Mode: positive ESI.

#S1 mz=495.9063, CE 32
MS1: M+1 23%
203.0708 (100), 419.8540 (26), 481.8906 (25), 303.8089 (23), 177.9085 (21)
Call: Likely inorganic or metal-containing ion. Observed at 490 s.

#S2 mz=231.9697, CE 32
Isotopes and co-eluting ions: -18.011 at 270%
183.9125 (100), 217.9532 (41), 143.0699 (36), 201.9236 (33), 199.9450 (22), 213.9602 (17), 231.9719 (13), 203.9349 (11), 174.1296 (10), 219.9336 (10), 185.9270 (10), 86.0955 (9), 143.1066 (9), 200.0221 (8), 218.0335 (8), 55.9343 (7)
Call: Likely inorganic or metal-containing ion. Observed at 491 s.

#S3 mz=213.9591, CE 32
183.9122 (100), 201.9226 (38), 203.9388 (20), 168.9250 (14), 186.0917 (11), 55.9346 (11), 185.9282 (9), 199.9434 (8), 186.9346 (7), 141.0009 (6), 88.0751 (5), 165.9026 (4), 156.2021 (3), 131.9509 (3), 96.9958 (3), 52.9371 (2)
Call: Likely inorganic or metal-containing ion. Observed at 499 s.

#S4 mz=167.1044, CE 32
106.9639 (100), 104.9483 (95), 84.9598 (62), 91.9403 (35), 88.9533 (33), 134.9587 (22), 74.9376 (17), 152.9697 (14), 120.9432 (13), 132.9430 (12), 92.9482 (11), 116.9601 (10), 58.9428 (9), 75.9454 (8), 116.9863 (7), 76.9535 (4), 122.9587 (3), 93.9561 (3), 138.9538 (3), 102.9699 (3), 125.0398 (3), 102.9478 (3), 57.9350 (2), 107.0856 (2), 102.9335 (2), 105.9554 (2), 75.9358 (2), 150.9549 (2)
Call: Likely inorganic or metal-containing ion. The spectrum may be mixed. Observed at 498 s.

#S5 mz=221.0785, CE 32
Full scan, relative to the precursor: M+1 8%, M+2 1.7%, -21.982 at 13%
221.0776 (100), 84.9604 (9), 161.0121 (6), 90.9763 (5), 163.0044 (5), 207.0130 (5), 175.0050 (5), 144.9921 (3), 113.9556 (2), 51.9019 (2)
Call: Ion formula probably C10H14NaO4+. This ion alone may not settle the call. Observed at 497 s.

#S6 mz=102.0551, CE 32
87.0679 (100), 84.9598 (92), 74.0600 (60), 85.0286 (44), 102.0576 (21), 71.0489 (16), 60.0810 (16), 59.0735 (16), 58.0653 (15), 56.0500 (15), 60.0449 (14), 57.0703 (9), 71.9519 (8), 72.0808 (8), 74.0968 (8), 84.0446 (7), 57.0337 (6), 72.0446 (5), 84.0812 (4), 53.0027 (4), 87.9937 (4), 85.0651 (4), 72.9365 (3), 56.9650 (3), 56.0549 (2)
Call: Likely formula C4H7NO2 ([M+H]+, ion C4H8NO2+). The spectrum may be mixed. Observed at 499 s.

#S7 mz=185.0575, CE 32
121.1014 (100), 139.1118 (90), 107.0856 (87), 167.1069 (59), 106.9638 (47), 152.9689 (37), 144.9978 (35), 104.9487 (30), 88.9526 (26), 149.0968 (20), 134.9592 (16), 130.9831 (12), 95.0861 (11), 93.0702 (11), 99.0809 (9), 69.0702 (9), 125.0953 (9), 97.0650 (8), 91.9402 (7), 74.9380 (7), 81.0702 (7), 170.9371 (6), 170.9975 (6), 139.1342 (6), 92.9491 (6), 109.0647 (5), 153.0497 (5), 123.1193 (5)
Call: Fragments with one fitting formula: 109.0647 C7H9O+, 97.0650 C6H9O+, 93.0702 C7H9+, 81.0702 C6H9+. The spectrum may be mixed. Observed at 490 s.

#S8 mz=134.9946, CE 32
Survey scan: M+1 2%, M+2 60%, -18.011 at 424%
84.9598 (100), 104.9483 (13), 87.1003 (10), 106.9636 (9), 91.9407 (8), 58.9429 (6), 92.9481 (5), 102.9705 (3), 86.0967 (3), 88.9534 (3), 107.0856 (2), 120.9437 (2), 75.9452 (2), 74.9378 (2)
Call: Likely inorganic or metal-containing ion. Observed at 495 s.

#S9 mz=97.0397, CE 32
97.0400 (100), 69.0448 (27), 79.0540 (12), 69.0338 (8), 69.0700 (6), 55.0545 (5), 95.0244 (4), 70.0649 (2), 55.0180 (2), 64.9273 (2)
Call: Likely formula C4H4N2O ([M+H]+, ion C4H5N2O+). The spectrum may be mixed. Observed at 500 s.

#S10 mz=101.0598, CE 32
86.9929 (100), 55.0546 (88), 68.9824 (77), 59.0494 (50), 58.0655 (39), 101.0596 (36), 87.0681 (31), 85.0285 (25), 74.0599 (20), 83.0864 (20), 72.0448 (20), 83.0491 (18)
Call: Composition C5H9O2+; not identified further. The spectrum may be mixed. Observed at 490 s.

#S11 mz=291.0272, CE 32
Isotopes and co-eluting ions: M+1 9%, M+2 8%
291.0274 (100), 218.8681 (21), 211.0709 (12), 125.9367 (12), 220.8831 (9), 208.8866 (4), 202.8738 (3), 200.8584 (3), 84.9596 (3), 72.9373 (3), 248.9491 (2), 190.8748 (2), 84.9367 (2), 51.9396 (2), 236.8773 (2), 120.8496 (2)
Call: Likely inorganic or metal-containing ion. Observed at 493 s.

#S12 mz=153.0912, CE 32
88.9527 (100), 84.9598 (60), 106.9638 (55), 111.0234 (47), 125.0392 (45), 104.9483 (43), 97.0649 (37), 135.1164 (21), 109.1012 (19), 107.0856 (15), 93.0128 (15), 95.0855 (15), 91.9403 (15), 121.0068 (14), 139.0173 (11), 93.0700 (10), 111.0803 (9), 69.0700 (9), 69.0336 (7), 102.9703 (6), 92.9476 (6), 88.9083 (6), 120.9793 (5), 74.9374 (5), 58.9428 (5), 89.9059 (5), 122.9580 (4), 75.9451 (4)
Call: Ion formula probably C9H13O2+. Much of the strong signal is not assigned to this ion. The spectrum may be mixed. Observed at 495 s.

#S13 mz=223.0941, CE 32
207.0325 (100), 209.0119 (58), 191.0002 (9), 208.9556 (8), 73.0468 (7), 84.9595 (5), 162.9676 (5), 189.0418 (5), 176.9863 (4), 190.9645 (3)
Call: Likely siloxane background ion. The spectrum may be mixed. Observed at 492 s.

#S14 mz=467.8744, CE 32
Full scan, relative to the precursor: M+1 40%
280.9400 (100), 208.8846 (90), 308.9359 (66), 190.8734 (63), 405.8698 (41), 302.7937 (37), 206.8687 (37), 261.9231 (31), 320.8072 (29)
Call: Likely inorganic or metal-containing ion. Observed at 497 s.

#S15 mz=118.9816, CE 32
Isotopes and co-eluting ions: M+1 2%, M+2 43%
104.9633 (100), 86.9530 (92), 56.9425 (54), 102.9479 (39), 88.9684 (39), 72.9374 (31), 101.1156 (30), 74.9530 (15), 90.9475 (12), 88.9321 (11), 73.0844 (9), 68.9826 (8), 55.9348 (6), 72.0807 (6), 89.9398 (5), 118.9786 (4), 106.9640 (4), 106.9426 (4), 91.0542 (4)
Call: Likely inorganic or metal-containing ion. Observed at 493 s.

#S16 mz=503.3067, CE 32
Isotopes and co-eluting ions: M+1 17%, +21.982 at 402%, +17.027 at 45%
89.0596 (100, C4H9O2+), 133.0861 (73, C6H13O3+), 177.1115 (24, C8H17O4+), 165.8508 (9), 100.9530 (8)
Call: Tentatively undecaethylene glycol, OCCOCCOCCOCCOCCOCCOCCOCCOCCOCCOCCO (C22H46O12, [M+H]+). Class: Organooxygen compounds. Observed at 489 s.
Ranked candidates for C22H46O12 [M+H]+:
- 60% undecaethylene glycol, OCCOCCOCCOCCOCCOCCOCCOCCOCCOCCOCCO
- 40% none of these

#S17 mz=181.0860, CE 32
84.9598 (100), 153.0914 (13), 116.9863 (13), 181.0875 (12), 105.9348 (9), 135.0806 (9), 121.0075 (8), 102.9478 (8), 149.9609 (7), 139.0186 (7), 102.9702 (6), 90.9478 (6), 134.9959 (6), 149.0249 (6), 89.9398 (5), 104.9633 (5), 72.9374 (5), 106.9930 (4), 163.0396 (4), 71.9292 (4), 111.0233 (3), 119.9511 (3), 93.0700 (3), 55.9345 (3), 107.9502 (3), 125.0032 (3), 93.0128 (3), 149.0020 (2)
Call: Composition C10H13O3+; not identified further. Possibly formed in the source. Much of the strong signal is not assigned to this ion. The spectrum may be mixed. Observed at 497 s.

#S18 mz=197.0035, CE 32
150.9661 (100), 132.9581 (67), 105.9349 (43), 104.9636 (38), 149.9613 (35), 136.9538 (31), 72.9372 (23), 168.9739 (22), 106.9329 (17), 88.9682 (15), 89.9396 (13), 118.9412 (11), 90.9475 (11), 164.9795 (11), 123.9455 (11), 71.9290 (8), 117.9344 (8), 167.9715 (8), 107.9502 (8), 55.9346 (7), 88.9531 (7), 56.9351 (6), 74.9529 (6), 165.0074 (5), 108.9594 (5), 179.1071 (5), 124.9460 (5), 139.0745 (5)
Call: Likely inorganic or metal-containing ion. The spectrum may be mixed. Observed at 501 s.

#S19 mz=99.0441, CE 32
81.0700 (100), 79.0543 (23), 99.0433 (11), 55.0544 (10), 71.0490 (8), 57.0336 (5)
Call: Ion formula probably C5H7O2+. Possibly formed in the source. The spectrum may be mixed. Observed at 498 s.

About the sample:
Organism: Homo sapiens
MS platform: Thermo Q Exactive HF-X Orbitrap
Preparation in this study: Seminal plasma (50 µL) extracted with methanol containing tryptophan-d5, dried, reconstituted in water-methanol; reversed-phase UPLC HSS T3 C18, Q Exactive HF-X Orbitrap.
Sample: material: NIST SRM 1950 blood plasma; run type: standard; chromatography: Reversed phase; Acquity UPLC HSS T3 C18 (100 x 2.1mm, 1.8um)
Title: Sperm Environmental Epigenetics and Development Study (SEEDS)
